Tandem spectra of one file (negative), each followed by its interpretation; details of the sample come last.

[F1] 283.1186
59.014, 100 C2H3O2- | 201.025, 96 | 83.050, 85 C5H7O- | 113.995, 82 C4H2O4-•
Result: Ion formula probably C14H19O6-. The spectrum may be mixed. tR 822 s. CE 30.

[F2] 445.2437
59.014, 100 C2H3O2- | 52.019, 26 | 166.226, 23 | 101.309, 21 | 55.645, 21 | 87.009, 20 C3H3O3- | 85.841, 19
Result: Ion formula probably C22H37O9-. A better scan would help confirm this. The spectrum may be mixed. tR 823 s. CE 30.

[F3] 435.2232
59.014, 100 C2H3O2- | 102.381, 36 | 54.370, 35
Result: The ion is C20H35O10-. A better scan would help confirm this. tR 823 s. CE 30.

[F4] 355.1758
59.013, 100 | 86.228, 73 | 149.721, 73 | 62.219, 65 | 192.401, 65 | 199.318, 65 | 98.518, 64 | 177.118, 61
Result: Ion formula probably C18H27O7-. A better scan would help confirm this. Some main peaks are unassigned, so the spectrum may be mixed. The spectrum may be mixed. tR 823 s. CE 30.

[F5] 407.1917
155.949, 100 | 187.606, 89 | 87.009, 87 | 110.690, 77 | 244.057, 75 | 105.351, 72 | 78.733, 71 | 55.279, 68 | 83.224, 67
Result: Ion formula probably C18H31O10-. Some main peaks are unassigned, so the spectrum may be mixed. tR 823 s. CE 30.

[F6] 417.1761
59.014, 100 C2H3O2- | 55.289, 12 | 94.155, 11 | 232.577, 10
Result: The ion is C19H29O10-. A better scan would help confirm this. The spectrum may be mixed. tR 823 s. CE 30.

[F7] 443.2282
59.014, 100 C2H3O2- | 345.695, 57 | 122.140, 47 | 87.009, 47 C3H3O3- | 66.062, 39
Result: Ion formula probably C22H35O9-. This ion alone may not settle the call. The spectrum may be mixed. tR 823 s. CE 30.

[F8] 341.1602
87.009, 100 C3H3O3- | 59.014, 74 C2H3O2- | 297.244, 61 | 64.091, 56 | 259.119, 56 C12H19O6- | 95.981, 53 | 206.837, 48
Result: Ion formula probably C17H25O7-. The spectrum may be mixed. tR 824 s. CE 30.

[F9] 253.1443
209.154, 100 C13H21O2- | 107.782, 16 | 85.232, 15 | 51.974, 15 | 132.385, 14
Result: C14H21O4-; most likely C14H22O4 as [M-H]-. No structure assigned. A better scan would help confirm this. The spectrum may be mixed. tR 824 s. CE 30.
Chance of each structure for C14H22O4 [M-H]-: C=C1C(=O)OC(CCCCCCCC)C1C(=O)O (23%); 4-methyl-2-octyl-5-oxo-2H-furan-3-carboxylic acid, CCCCCCCCC1OC(=O)C(C)=C1C(=O)O (3%); other (74%)

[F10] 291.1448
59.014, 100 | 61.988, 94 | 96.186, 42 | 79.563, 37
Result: Ion formula probably C13H23O7-. This ion alone may not settle the call. Some main peaks are unassigned, so the spectrum may be mixed. tR 825 s. CE 30.

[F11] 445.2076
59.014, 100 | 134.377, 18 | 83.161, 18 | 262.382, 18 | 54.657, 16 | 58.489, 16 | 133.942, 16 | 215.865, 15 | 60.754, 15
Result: Ion formula probably C21H33O10-. A better scan would help confirm this. Some main peaks are unassigned, so the spectrum may be mixed. The spectrum may be mixed. tR 825 s. CE 30.

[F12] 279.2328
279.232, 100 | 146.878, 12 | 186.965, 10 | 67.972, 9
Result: Ion formula probably C18H31O2-. May be an in-source fragment. tR 825 s. CE 30.

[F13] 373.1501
59.014, 100 C2H3O2- | 87.009, 19 C3H3O3- | 186.983, 16 | 57.085, 14
Result: Ion formula probably C17H25O9-. The spectrum may be mixed. tR 826 s. CE 30.

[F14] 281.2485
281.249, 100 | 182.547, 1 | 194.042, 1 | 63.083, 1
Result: Ion formula probably C18H33O2-. A better scan would help confirm this. tR 827 s. CE 30.

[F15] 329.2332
59.014, 100 C2H3O2- | 143.071, 40 C7H11O3- | 87.009, 28 C3H3O3- | 224.088, 18
Result: Ion formula probably C18H33O5-. The spectrum may be mixed. tR 827 s. CE 30.

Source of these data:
Sample origin: Caenorhabditis elegans
MS platform: Thermo Orbitrap ID-X Tribrid
Study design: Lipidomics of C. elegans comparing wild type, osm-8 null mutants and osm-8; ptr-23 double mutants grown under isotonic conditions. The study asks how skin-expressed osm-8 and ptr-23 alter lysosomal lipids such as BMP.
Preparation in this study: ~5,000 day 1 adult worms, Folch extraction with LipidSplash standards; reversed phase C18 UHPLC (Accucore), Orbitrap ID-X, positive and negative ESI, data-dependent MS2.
Material: whole worms (day 1 adults)
Medium: NGM plates with OP50, 51 mM NaCl
Genotype: osm-8(dr170) mutant
Time: day 1 adult
Method: negative mode lipidomics, C18
Dataset: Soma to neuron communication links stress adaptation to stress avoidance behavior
